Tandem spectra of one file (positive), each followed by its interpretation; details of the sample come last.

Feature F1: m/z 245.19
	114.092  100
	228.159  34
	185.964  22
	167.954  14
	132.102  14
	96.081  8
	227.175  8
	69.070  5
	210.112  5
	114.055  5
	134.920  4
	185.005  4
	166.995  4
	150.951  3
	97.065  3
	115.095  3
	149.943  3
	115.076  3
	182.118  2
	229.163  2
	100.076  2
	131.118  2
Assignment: Low-mass fragments fit 69.070 C5H9+. No formula scored well. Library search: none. tR 1.0 min.

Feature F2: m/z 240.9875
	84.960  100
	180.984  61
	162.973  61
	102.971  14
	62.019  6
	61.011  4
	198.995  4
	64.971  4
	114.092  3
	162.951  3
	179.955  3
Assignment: Reads as inorganic or metal-containing ion. tR 1.1 min.

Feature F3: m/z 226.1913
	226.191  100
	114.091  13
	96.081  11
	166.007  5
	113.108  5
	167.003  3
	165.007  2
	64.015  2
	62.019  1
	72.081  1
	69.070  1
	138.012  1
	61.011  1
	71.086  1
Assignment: Low-mass fragments fit 114.091 C6H12NO+, 113.108 C6H13N2+, 96.081 C6H10N+, 72.081 C4H10N+, 69.070 C5H9+. No formula scored well. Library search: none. tR 1.1 min.

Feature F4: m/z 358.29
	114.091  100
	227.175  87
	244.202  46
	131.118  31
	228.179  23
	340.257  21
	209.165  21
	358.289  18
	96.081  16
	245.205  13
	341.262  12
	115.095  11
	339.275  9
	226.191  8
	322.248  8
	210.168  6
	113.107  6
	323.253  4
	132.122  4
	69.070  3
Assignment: C18H37N4O3+; most likely C18H36N4O3 as [M+H]+. No structure assigned. What was isolated is the M+1 isotope of that ion. tR 1.1 min.

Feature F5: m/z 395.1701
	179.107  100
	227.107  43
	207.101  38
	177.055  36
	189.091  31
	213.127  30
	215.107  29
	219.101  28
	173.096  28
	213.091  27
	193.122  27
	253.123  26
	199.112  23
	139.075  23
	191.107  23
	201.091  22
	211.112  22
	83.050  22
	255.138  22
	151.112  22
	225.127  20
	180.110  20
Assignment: Low-mass fragments fit 151.112 C10H15O+, 83.050 C5H7O+. No formula scored well. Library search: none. tR 1.1 min.

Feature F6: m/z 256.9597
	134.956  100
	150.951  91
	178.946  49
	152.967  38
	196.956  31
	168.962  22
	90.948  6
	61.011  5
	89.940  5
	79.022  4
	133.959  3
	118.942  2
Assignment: Reads as inorganic or metal-containing ion. tR 1.2 min.

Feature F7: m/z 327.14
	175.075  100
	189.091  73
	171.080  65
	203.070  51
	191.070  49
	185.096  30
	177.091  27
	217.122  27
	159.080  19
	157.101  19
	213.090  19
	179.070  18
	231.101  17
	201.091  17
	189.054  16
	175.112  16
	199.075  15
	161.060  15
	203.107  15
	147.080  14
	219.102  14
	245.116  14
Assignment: Low-mass fragments fit 157.101 C12H13+. No formula scored well. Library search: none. tR 1.2 min.

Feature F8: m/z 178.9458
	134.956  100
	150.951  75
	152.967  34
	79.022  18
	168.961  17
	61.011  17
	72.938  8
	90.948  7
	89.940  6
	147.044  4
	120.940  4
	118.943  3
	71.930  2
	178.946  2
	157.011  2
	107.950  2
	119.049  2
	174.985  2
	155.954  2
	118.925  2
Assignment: Reads as inorganic or metal-containing ion. tR 1.2 min.

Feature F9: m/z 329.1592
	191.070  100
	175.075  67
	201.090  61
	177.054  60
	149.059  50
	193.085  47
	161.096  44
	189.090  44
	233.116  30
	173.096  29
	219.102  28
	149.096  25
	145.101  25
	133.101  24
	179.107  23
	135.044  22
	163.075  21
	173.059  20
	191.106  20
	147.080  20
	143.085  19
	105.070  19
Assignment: Low-mass fragments fit 149.096 C10H13O+, 145.101 C11H13+, 105.070 C8H9+. No formula scored well. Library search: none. tR 1.2 min.

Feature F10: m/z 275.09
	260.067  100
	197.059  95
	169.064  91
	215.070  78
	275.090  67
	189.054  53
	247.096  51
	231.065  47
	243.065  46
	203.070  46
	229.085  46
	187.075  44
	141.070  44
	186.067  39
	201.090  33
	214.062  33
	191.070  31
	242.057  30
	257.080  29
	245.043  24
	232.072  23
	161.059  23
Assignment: Low-mass fragments fit 141.070 C11H9+. No formula scored well. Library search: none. tR 1.2 min.

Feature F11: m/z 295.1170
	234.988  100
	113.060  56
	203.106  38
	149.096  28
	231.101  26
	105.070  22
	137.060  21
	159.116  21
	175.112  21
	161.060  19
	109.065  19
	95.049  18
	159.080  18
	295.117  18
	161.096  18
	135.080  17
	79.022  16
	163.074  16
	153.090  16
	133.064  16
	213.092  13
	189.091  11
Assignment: Low-mass fragments fit 135.080 C9H11O+, 113.060 C6H9O2+, 109.065 C7H9O+, 105.070 C8H9+, 95.049 C6H7O+. No formula scored well. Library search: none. tR 1.2 min.

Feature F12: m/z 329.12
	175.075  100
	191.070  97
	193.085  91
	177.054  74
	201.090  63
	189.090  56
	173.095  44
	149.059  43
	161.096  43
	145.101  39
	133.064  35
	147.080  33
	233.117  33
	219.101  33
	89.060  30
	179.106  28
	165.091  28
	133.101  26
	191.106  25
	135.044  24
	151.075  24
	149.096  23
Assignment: Low-mass fragments fit 89.060 C4H9O2+. Often a marker: 89.060 (polyethylene glycol unit); isomers are possible. No formula scored well. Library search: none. tR 1.2 min.

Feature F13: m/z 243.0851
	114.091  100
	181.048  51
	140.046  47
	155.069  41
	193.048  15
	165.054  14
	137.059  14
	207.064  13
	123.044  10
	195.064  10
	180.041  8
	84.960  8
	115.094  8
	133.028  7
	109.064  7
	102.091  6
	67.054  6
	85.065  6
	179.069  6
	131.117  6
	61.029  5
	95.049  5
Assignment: Low-mass fragments fit 85.065 C5H9O+, 67.054 C5H7+. No formula scored well. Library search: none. tR 1.2 min.

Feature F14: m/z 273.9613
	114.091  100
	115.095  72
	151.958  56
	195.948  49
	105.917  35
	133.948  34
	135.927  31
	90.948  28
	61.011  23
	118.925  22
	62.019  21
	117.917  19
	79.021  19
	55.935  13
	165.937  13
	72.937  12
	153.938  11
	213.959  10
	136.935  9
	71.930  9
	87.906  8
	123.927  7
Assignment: Reads as inorganic or metal-containing ion. tR 1.2 min.

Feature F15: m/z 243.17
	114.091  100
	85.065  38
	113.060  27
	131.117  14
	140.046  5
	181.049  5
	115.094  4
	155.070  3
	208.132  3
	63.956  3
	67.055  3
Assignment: Low-mass fragments fit 114.091 C6H12NO+, 113.060 C6H9O2+, 85.065 C5H9O+. No formula scored well. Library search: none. tR 1.2 min.

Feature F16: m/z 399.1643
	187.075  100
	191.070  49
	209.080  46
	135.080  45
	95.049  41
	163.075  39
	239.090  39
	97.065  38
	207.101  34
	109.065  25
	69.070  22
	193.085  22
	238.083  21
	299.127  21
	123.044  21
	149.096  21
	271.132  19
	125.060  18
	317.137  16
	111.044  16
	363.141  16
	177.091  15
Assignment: Low-mass fragments fit 125.060 C7H9O2+, 123.044 C7H7O2+, 111.044 C6H7O2+, 109.065 C7H9O+, 97.065 C6H9O+, 95.049 C6H7O+, 69.070 C5H9+. No formula scored well. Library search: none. tR 1.2 min.

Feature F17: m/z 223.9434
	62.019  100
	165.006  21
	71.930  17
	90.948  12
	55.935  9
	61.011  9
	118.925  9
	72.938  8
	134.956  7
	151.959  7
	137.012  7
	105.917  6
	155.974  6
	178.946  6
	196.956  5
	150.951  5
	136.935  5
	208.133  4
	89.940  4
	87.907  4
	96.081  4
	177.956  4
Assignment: Reads as inorganic or metal-containing ion. tR 1.3 min.

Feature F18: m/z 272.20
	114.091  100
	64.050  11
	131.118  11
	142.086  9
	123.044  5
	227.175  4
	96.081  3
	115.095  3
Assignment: Low-mass fragments fit 114.091 C6H12NO+. No formula scored well. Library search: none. tR 1.3 min.

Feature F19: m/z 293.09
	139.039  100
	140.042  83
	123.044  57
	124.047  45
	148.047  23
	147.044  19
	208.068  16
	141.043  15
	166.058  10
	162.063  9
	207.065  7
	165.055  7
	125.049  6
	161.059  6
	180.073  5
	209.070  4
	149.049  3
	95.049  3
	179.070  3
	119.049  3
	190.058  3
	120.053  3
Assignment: Low-mass fragments fit 139.039 C7H7O3+, 123.044 C7H7O2+. No formula scored well. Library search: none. tR 1.3 min.

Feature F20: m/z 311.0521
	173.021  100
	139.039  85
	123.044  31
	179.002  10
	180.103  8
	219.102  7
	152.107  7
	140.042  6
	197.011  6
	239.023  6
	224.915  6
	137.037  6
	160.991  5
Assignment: Low-mass fragments fit 139.039 C7H7O3+, 123.044 C7H7O2+. No formula scored well. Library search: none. tR 1.3 min.

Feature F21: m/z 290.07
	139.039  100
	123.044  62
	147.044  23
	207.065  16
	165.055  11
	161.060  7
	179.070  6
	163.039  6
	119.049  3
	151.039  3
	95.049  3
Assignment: Low-mass fragments fit 139.039 C7H7O3+, 123.044 C7H7O2+. No formula scored well. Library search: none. tR 1.3 min.

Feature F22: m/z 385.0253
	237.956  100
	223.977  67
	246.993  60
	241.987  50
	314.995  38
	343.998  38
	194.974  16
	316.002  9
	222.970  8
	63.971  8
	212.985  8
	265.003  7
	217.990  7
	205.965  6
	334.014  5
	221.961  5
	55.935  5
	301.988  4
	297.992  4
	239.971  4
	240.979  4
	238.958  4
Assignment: Likely iron adduct ion: FeC17H15NO6+. tR 1.3 min.

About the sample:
Organism or sample type: Euphorbiaceae
Mass spectrometer: Q-Exactive Plus
Preparation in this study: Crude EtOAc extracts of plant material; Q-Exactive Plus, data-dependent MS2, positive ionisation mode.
Material: plant crude extract
Setting: New Caledonia
Method: Q-Exactive Plus, ddMS2, positive mode
Extract: ethyl acetate
Dataset: New Caledonian Euphorbiaceae part1
